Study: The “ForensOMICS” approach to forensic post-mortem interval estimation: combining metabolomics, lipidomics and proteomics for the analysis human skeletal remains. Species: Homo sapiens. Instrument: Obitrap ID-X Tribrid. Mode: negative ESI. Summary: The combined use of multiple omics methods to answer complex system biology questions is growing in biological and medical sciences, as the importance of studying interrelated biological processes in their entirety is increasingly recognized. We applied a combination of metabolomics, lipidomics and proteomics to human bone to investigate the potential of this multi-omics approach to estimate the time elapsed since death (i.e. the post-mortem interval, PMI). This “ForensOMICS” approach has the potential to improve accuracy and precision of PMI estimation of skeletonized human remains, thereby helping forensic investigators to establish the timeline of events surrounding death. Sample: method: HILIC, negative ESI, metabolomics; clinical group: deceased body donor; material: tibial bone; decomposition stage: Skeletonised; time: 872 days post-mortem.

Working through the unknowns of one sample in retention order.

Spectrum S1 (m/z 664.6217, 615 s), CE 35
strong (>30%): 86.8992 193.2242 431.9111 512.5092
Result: Reads as inorganic or metal-containing ion. Estimated probability 0.65.

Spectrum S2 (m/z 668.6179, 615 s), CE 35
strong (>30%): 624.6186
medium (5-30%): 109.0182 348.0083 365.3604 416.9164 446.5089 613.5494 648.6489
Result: Reads as inorganic or metal-containing ion. Estimated probability 0.65.

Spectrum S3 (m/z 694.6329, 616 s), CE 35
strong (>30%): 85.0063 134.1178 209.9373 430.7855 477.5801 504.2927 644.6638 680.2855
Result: Best ion formula, uncertain: C43H84NO5-. Some main peaks are unassigned, so the spectrum may be mixed.

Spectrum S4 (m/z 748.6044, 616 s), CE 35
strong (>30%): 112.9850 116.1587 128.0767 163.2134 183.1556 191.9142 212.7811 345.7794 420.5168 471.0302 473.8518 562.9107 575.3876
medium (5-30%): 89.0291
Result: Best ion formula, uncertain: C43H83NNaO7-. This ion alone may not settle the call. Some main peaks are unassigned, so the spectrum may be mixed.

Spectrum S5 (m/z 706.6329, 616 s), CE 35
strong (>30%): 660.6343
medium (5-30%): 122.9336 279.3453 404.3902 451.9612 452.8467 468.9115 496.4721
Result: Best ion formula, uncertain: C44H84NO5-.

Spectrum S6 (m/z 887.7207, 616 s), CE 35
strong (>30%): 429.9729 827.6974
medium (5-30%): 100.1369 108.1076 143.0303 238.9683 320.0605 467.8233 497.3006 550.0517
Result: Composition C50H100N2O8P-; not identified further. A better scan would help confirm this.

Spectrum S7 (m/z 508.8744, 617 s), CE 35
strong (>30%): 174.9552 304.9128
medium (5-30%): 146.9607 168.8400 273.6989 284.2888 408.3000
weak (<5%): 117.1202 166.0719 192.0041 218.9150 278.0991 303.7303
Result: Reads as inorganic or metal-containing ion. Estimated probability 0.80. The spectrum may be mixed.

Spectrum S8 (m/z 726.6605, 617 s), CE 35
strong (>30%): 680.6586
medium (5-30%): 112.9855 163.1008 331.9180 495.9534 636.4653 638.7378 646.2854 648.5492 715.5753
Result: Composition C44H88NO6-; not identified further. A better scan would help confirm this. Some main peaks are unassigned, so the spectrum may be mixed.

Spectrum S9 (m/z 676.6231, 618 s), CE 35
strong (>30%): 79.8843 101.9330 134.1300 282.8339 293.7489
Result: Reads as inorganic or metal-containing ion. Estimated probability 0.65. The spectrum may be mixed.

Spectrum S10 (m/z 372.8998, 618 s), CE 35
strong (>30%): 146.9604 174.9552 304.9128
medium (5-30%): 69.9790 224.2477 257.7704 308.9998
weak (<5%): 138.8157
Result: Reads as inorganic or metal-containing ion. Estimated probability 0.80.

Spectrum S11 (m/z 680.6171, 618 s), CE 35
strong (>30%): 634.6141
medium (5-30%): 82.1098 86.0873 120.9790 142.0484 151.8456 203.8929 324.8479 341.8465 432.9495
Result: Composition C42H82NO5-; not identified further.

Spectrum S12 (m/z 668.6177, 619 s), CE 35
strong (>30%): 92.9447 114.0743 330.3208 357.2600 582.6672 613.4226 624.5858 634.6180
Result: Best ion formula, uncertain: C41H82NO5-. A better scan would help confirm this. Some main peaks are unassigned, so the spectrum may be mixed.

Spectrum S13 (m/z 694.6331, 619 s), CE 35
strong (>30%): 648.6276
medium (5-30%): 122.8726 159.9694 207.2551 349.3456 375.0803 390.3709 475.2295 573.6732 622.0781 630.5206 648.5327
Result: Composition C43H84NO5-; not identified further. Class: Sphingolipids. A better scan would help confirm this. Estimated probability 0.98.
Assigned peaks: 349.3456 C24H45O-; 648.6276 C42H82NO3-

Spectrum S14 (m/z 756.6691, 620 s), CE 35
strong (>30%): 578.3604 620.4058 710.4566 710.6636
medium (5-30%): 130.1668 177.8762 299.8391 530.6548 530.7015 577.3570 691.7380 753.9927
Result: Best ion formula, uncertain: C45H90NO7-. Some main peaks are unassigned, so the spectrum may be mixed. The spectrum may be mixed.

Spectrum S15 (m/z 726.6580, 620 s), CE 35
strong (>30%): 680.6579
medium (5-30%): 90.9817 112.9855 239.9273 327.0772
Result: Best ion formula, uncertain: C44H88NO6-. The spectrum may be mixed.

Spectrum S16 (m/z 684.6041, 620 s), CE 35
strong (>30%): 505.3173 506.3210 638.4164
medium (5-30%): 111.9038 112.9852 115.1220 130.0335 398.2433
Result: Best ion formula, uncertain: C42H83ClNO3-. This ion alone may not settle the call. Some main peaks are unassigned, so the spectrum may be mixed.

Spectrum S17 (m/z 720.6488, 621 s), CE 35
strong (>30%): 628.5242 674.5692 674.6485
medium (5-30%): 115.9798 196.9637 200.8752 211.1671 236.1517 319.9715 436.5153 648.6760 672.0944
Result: Composition C45H86NO5-; not identified further. Some main peaks are unassigned, so the spectrum may be mixed.

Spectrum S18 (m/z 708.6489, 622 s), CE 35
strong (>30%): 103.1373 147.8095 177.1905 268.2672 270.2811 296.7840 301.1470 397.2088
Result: Best ion formula, uncertain: C44H86NO5-. Some main peaks are unassigned, so the spectrum may be mixed.

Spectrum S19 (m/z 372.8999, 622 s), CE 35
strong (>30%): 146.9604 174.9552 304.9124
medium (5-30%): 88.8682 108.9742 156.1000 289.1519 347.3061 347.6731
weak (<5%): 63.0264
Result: Reads as inorganic or metal-containing ion. Estimated probability 0.80.

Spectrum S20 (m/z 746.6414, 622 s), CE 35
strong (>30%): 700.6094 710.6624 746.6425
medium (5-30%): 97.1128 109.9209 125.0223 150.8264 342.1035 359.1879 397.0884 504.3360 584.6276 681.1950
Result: Composition C44H89ClNO5-; not identified further. A better scan would help confirm this.

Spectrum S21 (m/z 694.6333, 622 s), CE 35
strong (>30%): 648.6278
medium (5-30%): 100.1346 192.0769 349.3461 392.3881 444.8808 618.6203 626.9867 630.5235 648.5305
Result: Composition C43H84NO5-; not identified further. Class: Sphingolipids. A better scan would help confirm this. Estimated probability 0.92.
Assigned peaks: 349.3461 C24H45O-; 392.3881 C26H50NO-; 648.6278 C42H82NO3-

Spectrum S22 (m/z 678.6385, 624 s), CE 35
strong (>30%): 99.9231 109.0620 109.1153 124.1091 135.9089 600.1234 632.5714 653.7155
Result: Best ion formula, uncertain: C43H84NO4-. A better scan would help confirm this. Some main peaks are unassigned, so the spectrum may be mixed.

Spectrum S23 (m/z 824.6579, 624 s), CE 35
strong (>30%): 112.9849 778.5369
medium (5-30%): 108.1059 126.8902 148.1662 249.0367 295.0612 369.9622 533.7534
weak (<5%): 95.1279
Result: Best ion formula, uncertain: C46H91NNaO9-. This ion alone may not settle the call. Some main peaks are unassigned, so the spectrum may be mixed.

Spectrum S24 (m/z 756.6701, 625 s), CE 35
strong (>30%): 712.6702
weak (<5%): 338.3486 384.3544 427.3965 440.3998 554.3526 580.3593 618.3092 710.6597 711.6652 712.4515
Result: Composition C45H90NO7-; not identified further. A better scan would help confirm this.

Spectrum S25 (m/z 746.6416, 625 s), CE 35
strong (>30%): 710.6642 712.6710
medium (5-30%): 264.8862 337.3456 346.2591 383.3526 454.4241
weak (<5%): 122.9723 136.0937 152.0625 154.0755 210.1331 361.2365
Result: [M+Cl]- of Cer 44:0;O4, C44H89NO5. A better scan would help confirm this. Estimated probability 0.91.
Assigned peaks: 210.1331 C8H20NO5-; 337.3456 C23H45O-; 346.2591 C18H36NO5-; 454.4241 C28H56NO3-; 710.6642 C44H88NO5-

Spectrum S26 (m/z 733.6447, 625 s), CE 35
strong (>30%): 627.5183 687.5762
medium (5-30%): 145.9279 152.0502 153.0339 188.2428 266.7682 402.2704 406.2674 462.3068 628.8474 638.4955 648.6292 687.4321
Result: Formula candidates: C45H85N2O5- 0.10. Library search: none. The spectrum may be mixed.

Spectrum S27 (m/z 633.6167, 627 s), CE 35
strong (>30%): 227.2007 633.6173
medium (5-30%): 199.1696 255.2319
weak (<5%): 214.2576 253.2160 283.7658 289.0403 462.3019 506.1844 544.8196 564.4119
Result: Formula candidates: C42H81O3- 0.92. The first would be C42H82O3 as [M-H]-. Under C42H81O3-: assigned ions: 255.2319 C16H31O2-, 253.2160 C16H29O2-, 227.2007 C14H27O2-, 199.1696 C12H23O2-. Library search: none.

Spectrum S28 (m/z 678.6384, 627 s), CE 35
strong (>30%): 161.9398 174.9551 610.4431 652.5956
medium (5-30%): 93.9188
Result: Best ion formula, uncertain: C43H84NO4-. A better scan would help confirm this. Some main peaks are unassigned, so the spectrum may be mixed.

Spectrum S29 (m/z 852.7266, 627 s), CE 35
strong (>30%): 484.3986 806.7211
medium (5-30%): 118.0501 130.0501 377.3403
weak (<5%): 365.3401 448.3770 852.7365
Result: Best ion formula, uncertain: C51H98NO8-. Estimated probability 0.80.
Assigned peaks: 118.0501 C4H8NO3-; 130.0501 C5H8NO3-; 377.3403 C25H45O2-; 484.3986 C28H54NO5-; 806.7211 C50H96NO6-
